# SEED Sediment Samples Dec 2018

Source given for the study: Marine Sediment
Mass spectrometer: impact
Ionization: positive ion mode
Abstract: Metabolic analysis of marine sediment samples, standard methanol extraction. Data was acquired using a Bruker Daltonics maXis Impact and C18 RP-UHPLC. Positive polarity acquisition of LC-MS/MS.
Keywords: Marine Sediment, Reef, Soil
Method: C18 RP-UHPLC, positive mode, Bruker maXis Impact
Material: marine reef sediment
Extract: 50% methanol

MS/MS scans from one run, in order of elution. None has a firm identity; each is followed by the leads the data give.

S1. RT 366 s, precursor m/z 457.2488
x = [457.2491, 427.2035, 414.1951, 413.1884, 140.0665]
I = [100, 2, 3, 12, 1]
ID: Composition C29H33N2O3+; not identified further. A better scan would help confirm this.

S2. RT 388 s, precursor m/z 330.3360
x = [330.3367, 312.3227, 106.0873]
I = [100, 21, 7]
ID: Composition C20H44NO2+; not identified further. A better scan would help confirm this.

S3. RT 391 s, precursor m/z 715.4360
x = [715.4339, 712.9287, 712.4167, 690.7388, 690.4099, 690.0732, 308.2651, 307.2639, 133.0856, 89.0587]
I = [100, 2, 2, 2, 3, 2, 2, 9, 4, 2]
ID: By mass alone: 133.0856 C6H13O3+.

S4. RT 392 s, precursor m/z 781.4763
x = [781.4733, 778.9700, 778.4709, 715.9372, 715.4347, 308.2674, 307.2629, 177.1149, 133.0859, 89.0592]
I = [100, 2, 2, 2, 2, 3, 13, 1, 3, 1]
ion = ["precursor", "", "", "", "", "", "C20H35O2+", "", "C6H13O3+", "C4H9O2+"]
ID: Ion formula probably C42H69O13+. A better scan would help confirm this. Confidence 0.64.
Structure candidates for C42H68O13 [M+H]+, most likely first: Saikosaponin A, CC1OC(OC2CCC3(C)C(CCC4(C)C3C=CC35OCC6(CCC(C)(C)CC63)C(O)CC45C)C2(C)CO)C(O)C(OC2OC(CO)C(O)C(O)C2O)C1O (29%) | none of these (71%)

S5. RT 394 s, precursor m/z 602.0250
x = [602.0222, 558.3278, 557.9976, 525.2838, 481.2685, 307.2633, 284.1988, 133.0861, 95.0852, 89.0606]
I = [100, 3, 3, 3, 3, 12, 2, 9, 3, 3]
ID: By mass alone: 133.0861 C6H13O3+, 95.0852 C7H11+.

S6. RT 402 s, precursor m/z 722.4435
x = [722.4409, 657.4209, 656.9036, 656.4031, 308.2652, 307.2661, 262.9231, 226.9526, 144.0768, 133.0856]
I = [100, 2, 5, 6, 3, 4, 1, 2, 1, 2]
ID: By mass alone: 144.0768 C5H10N3O2+, 133.0856 C6H13O3+.

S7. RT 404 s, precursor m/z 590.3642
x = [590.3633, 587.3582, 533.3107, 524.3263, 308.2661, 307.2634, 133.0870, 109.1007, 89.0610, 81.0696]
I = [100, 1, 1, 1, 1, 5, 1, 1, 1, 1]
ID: By mass alone: 109.1007 C8H13+, 81.0696 C6H9+.

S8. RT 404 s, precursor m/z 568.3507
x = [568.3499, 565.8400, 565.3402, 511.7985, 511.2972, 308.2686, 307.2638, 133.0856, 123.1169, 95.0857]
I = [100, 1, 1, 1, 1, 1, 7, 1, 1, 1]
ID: By mass alone: 133.0856 C6H13O3+, 123.1169 C9H15+, 95.0857 C7H11+.

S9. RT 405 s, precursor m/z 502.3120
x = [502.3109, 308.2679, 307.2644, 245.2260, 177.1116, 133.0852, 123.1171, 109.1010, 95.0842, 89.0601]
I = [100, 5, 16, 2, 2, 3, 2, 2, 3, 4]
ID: By mass alone: 123.1171 C9H15+, 109.1010 C8H13+, 89.0601 C4H9O2+.

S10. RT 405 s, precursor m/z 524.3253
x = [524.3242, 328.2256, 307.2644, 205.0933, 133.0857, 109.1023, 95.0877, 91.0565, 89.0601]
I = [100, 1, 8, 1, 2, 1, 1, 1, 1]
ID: By mass alone: 133.0857 C6H13O3+, 89.0601 C4H9O2+.

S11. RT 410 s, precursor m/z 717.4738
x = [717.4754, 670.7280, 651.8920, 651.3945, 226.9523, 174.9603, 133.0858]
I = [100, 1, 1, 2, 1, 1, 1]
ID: Ion formula probably C44H66N2O4P+. A better scan would help confirm this.

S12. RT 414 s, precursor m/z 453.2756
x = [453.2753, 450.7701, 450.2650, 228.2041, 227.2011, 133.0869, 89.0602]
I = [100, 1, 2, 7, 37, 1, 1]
ion = ["precursor", "", "", "", "C14H27O2+", "", ""]
ID: [M+H]+ of C27H36N2O4; best candidate, uncertain: Repaglinide, CCOc1cc(CC(=O)NC(CC(C)C)c2ccccc2N2CCCCC2)ccc1C(=O)O. A better scan would help confirm this. Confidence 0.55.
Structure candidates for C27H36N2O4 [M+H]+, most likely first: Repaglinide, CCOc1cc(CC(=O)NC(CC(C)C)c2ccccc2N2CCCCC2)ccc1C(=O)O (55%) | none of these (45%)

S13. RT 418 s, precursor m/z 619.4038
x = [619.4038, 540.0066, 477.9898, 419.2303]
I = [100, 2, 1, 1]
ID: Ion formula probably C30H60NaO11+. A better scan would help confirm this.

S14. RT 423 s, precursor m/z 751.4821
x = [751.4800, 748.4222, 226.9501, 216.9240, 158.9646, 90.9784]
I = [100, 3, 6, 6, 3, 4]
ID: Ion formula probably C36H72NaO14+. A better scan would help confirm this.

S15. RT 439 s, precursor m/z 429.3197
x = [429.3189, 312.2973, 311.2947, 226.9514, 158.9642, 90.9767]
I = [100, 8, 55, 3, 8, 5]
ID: Candidate ion formulas, none certain: C24H45O6+, score 0.10.

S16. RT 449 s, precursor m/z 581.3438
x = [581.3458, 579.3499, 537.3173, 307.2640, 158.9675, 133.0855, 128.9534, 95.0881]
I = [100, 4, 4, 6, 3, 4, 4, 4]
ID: Ion formula probably C33H50NaO7+. A better scan would help confirm this.

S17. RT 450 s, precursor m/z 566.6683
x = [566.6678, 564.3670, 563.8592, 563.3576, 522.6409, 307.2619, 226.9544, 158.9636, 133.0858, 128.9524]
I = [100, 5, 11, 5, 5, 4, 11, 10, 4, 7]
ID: Likely inorganic or metal-containing ion. A better scan would help confirm this. Confidence 0.74.

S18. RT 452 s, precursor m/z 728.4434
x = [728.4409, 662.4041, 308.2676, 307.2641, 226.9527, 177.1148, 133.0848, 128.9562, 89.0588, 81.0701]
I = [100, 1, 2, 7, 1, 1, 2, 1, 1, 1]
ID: By mass alone: 81.0701 C6H9+.

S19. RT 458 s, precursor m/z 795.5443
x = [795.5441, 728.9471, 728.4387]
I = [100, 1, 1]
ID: Ion formula probably C39H80NaO14+. This ion alone may not settle the call.

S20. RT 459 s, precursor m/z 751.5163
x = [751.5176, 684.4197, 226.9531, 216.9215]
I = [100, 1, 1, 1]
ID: Ion formula probably C37H76NaO13+. This ion alone may not settle the call.

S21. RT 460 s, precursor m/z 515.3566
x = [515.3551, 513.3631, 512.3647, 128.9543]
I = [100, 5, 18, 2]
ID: Ion formula probably C26H52NaO8+.

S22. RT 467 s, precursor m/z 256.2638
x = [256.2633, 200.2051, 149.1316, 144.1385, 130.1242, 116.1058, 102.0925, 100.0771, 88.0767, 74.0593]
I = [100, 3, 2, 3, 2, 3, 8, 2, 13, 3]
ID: Composition C16H34NO+; not identified further. A better scan would help confirm this.

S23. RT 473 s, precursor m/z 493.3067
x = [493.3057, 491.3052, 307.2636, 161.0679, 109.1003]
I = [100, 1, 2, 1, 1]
ion = ["precursor", "", "C20H35O2+ loss of C10H6N2O2", "", "C8H13+"]
ID: Ion formula probably C30H41N2O4+. A better scan would help confirm this. Confidence 0.76.

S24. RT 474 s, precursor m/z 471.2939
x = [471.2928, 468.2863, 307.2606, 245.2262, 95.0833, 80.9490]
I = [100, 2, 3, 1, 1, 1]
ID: Ion formula probably C25H43O8+. A better scan would help confirm this.

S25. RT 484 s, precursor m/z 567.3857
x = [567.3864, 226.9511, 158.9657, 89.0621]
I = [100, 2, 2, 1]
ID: Ion formula probably C30H56NaO8+. A better scan would help confirm this.

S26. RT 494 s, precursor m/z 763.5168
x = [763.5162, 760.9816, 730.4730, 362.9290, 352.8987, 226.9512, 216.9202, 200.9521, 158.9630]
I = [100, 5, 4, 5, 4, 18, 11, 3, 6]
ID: Ion formula probably C38H76NaO13+. A better scan would help confirm this.

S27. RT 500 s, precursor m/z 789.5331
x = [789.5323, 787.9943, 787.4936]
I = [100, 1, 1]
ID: Ion formula probably C40H78NaO13+. This ion alone may not settle the call.

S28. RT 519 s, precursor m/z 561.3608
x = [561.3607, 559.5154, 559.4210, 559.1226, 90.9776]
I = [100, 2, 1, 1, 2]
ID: Ion formula probably C25H49N6O8+.

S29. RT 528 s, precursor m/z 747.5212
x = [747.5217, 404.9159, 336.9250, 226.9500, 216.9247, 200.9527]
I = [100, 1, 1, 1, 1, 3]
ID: Ion formula probably C38H76NaO12+. A better scan would help confirm this.

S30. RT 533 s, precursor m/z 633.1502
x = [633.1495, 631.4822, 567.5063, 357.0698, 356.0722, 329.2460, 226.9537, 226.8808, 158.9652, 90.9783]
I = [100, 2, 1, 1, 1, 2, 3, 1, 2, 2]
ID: Ion formula probably C33H31Cl2N4O3S+. A better scan would help confirm this.
